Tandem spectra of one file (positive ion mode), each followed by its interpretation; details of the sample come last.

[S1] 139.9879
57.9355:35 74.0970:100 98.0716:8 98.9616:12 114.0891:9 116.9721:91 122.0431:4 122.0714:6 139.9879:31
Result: Likely inorganic or metal-containing ion. A better scan would help confirm this. Confidence 0.78. Eluted at 12.1 min.

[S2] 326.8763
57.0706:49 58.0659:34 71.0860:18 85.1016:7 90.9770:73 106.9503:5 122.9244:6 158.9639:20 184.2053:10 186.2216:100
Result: Reads as salt cluster ion (C2H6O6Cl2Na4K+). A better scan would help confirm this. Confidence 0.93. Eluted at 12.1 min.

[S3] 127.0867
58.0658:33[C3H8N+ loss of C3H3NO] 59.0611:78[C2H7N2+ loss of C4H4O] 68.0500:8[C4H6N+ loss of C2H5NO] 69.0090:9[C2HN2O+ loss of C4H10] 69.0341:32[C4H5O+ loss of C2H6N2] 81.0452:30[C4H5N2+ loss of C2H6O] 81.0704:11 84.0450:10[C4H6NO+ loss of C2H5N] 84.0562:21 85.0514:80 85.0765:28[C4H9N2+ loss of C2H2O] 86.0355:43 86.0604:27[C4H8NO+ loss of C2H3N] 87.0683:29 99.0919:21[C5H11N2+ loss of CO] 109.0762:50[C6H9N2+ loss of H2O] 110.0605:9[C6H8NO+ loss of NH3] 127.0869:100[C6H11N2O+ precursor]
Result: The ion is C6H11N2O+. Confidence 0.94. Eluted at 12.1 min.

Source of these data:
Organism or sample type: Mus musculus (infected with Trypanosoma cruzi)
Instrument: Q Exactive
Method: polar C18, positive mode, Q Exactive
Health: chronic Chagas disease
Latitude and longitude as deposited: 35.19 N, 97.44 W
Treatment: carnitine
Extract: methanol (100%)
Material: blood plasma
Title: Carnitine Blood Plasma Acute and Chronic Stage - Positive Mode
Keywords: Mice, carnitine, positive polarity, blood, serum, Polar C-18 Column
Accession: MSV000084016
